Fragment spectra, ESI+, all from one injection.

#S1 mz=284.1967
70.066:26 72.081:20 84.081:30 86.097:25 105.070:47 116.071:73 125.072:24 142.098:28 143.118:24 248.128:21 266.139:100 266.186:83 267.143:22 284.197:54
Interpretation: Tentative composition C14H26N3O3+. Eluted at 0.8 min.
Peaks: 284.197 = C14H26N3O3+ (precursor) | 266.186 = C14H24N3O2+ loss of H2O | 143.118 = C7H15N2O+ loss of C7H11NO2 | 142.098 = C6H12N3O+ loss of C8H14O2 | 125.072 = C6H9N2O+ loss of C8H17NO2 | 116.071 = C5H10NO2+ loss of C9H16N2O | 105.070 = C8H9+ loss of C6H17N3O3 | 86.097 = C5H12N+ loss of C9H14N2O3 | 84.081 = C5H10N+ | 72.081 = C4H10N+ | 70.066 = C4H8N+

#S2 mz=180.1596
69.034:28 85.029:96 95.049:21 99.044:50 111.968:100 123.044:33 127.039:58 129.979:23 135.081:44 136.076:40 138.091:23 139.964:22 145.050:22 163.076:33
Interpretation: Reads as inorganic or metal-containing ion. This scan alone may not settle the call. Eluted at 0.8 min.

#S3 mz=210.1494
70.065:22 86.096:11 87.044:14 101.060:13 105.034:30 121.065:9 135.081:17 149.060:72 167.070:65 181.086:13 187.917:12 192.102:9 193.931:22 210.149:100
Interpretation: Tentative composition C12H20NO2+. Eluted at 0.8 min.

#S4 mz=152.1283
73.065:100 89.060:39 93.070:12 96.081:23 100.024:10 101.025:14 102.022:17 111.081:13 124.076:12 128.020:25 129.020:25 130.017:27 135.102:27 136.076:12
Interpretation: Tentatively 2-(2-Ethoxyethoxy)ethanol, CCOCCOCCO (C6H14O3, [M+NH4]+). Eluted at 0.9 min.

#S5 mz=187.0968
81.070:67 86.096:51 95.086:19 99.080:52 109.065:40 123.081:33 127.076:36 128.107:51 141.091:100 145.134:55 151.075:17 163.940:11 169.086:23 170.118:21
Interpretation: Losses from the precursor: H2O to 169.086, CH2O2 to 141.091, C2H4O2 to 127.076, CH2O2 + H2O to 123.081. Fragments with one fitting formula: 141.091 C8H13O2+, 127.076 C7H11O2+, 123.081 C8H11O+, 109.065 C7H9O+, 99.080 C6H11O+, 95.086 C7H11+, 81.070 C6H9+. Eluted at 0.9 min.

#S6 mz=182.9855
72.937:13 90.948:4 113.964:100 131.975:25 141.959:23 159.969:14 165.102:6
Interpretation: Reads as inorganic or metal-containing ion. Eluted at 0.9 min.

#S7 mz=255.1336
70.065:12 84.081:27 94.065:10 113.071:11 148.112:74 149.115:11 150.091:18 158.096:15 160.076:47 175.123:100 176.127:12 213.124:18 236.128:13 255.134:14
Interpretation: [M+H]+ of C12H18N2O4; a weak lead is pyrraline, NC(CCCCn1c(C=O)ccc1CO)C(=O)O or something close to it. Eluted at 0.9 min.
Chance of each structure for C12H18N2O4 [M+H]+: pyrraline, NC(CCCCn1c(C=O)ccc1CO)C(=O)O, p=31% | CCCCC(N)(C(=O)O)n1c(C=O)ccc1CO, p=12% | something else, p=57%
Peaks: 255.134 = C12H19N2O4+ (precursor) | 213.124 = C10H17N2O3+ loss of C2H2O | 175.123 = C11H15N2+ loss of CH4O4 | 160.076 = C10H10NO+ loss of C2H9NO3 | 158.096 = C11H12N+ loss of CH7NO4 | 150.091 = C9H12NO+ loss of C3H7NO3 | 148.112 = C10H14N+ loss of C2H5NO4 | 113.071 = C5H9N2O+ loss of C7H10O3 | 94.065 = C6H8N+ loss of C6H11NO4 | 84.081 = C5H10N+ loss of C7H9NO4 | 70.065 = C4H8N+ loss of C8H11NO4

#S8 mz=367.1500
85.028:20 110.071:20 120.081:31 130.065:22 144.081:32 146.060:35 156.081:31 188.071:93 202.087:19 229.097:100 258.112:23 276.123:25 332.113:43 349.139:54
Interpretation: Likely 1-beta-D-Glucopyranosyl-L-tryptophan, NC(Cc1cn(C2OC(CO)C(O)C(O)C2O)c2ccccc12)C(=O)O or a close isomer (C17H22N2O7, [M+H]+). Eluted at 0.9 min.
Chance of each structure for C17H22N2O7 [M+H]+: Tryptophan 2-C-mannoside, NC(Cc1c(C2OC(CO)C(O)C(O)C2O)[nH]c2ccccc12)C(=O)O, p=30% | 1-beta-D-Glucopyranosyl-L-tryptophan, NC(Cc1cn(C2OC(CO)C(O)C(O)C2O)c2ccccc12)C(=O)O, p=22% | O=C(O)C1Cc2c([nH]c3ccccc23)C(C(O)C(O)C(O)C(O)CO)N1, p=3% | something else, p=45%
Peaks: 349.139 = C17H21N2O6+ loss of H2O | 332.113 = C17H18NO6+ loss of H2O + NH3 | 276.123 = C15H18NO4+ loss of C2H5NO3 | 258.112 = C15H16NO3+ loss of C2H7NO4 | 229.097 = C13H13N2O2+ loss of C4H10O5 | 202.087 = C12H12NO2+ loss of C5H11NO5 | 188.071 = C11H10NO2+ loss of C6H13NO5 | 156.081 = C11H10N+ | 146.060 = C9H8NO+ | 144.081 = C10H10N+ | 130.065 = C9H8N+ | 120.081 = C8H10N+ | 85.028 = C4H5O2+

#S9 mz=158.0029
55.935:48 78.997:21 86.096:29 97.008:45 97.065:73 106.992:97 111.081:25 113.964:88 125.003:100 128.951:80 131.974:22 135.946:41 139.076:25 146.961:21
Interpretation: Reads as iron adduct ion (FeC5H10O2+). Eluted at 0.9 min.

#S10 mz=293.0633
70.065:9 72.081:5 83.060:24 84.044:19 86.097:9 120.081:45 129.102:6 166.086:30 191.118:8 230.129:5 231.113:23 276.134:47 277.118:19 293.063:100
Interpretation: Fragments with one fitting formula: 129.102 C6H13N2O+, 86.097 C5H12N+, 84.044 C4H6NO+, 83.060 C4H7N2+, 72.081 C4H10N+, 70.065 C4H8N+. Eluted at 0.9 min.

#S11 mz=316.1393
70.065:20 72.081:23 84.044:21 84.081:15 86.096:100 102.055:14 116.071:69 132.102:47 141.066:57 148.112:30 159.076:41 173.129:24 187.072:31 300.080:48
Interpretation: Tentative composition C14H22NO7+. This scan alone may not settle the call. Eluted at 0.9 min.
Peaks: 148.112 = C10H14N+ loss of C4H8O7 | 132.102 = C6H14NO2+ loss of C8H8O5 | 116.071 = C5H10NO2+ | 102.055 = C4H8NO2+ | 86.096 = C5H12N+ | 84.081 = C5H10N+ | 84.044 = C4H6NO+ | 72.081 = C4H10N+ | 70.065 = C4H8N+

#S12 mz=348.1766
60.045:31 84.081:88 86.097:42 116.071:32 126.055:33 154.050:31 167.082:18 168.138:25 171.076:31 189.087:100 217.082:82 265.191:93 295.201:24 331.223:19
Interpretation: Ion C14H26N3O7+, likely [M+H]+ of C14H25N3O7; structure open. This scan alone may not settle the call. Eluted at 0.9 min.
Chance of each structure for C14H25N3O7 [M+H]+: Asp-Thr-Leu, CC(C)CC(NC(=O)C(NC(=O)C(N)CC(=O)O)C(C)O)C(=O)O, p=9% | Asp-Thr-Ile, CCC(C)C(NC(=O)C(NC(=O)C(N)CC(=O)O)C(C)O)C(=O)O, p=8% | something else, p=83%
Peaks: 217.082 = C8H13N2O5+ loss of C6H13NO2 | 189.087 = C7H13N2O4+ loss of C7H13NO3 | 171.076 = C7H11N2O3+ loss of C7H15NO4 | 168.138 = C10H18NO+ loss of C4H8N2O6 | 167.082 = C8H11N2O2+ loss of C6H15NO5 | 154.050 = C7H8NO3+ loss of C7H18N2O4 | 126.055 = C6H8NO2+ | 116.071 = C5H10NO2+ | 86.097 = C5H12N+ | 84.081 = C5H10N+ | 60.045 = C2H6NO+

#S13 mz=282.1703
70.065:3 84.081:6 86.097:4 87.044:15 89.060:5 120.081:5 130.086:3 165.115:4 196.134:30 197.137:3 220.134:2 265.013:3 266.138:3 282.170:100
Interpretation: Tentative composition C15H24NO4+. Eluted at 0.9 min.
Peaks: 282.170 = C15H24NO4+ (precursor) | 266.138 = C14H20NO4+ loss of CH4 | 220.134 = C13H18NO2+ loss of C2H6O2 | 196.134 = C11H18NO2+ loss of C4H6O2 | 165.115 = C10H15NO+• | 130.086 = C6H12NO2+ loss of C9H12O2 | 120.081 = C8H10N+ loss of C7H14O4 | 87.044 = C4H7O2+ loss of C11H17NO2 | 86.097 = C5H12N+ loss of C10H12O4 | 84.081 = C5H10N+ loss of C10H14O4 | 70.065 = C4H8N+

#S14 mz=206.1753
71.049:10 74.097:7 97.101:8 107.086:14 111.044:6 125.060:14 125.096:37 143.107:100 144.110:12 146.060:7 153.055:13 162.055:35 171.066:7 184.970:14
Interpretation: Ion C10H24NO3+, likely [M+NH4]+ of C10H20O3; structure open. Eluted at 0.9 min.
Peaks: 143.107 = C8H15O2+ loss of C2H9NO | 125.096 = C8H13O+ loss of C2H11NO2 | 107.086 = C8H11+ loss of C2H13NO3 | 97.101 = C7H13+ loss of C3H11NO3 | 71.049 = C4H7O+ loss of C6H17NO2

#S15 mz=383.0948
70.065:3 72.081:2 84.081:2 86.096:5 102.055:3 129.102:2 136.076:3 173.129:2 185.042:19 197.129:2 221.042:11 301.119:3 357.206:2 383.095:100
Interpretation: Losses from the precursor: C6H10O5 to 221.042. Fragments with one fitting formula: 173.129 C8H17N2O2+, 136.076 C8H10NO+, 129.102 C6H13N2O+, 102.055 C4H8NO2+, 86.096 C5H12N+, 84.081 C5H10N+, 72.081 C4H10N+, 70.065 C4H8N+. Eluted at 0.9 min.
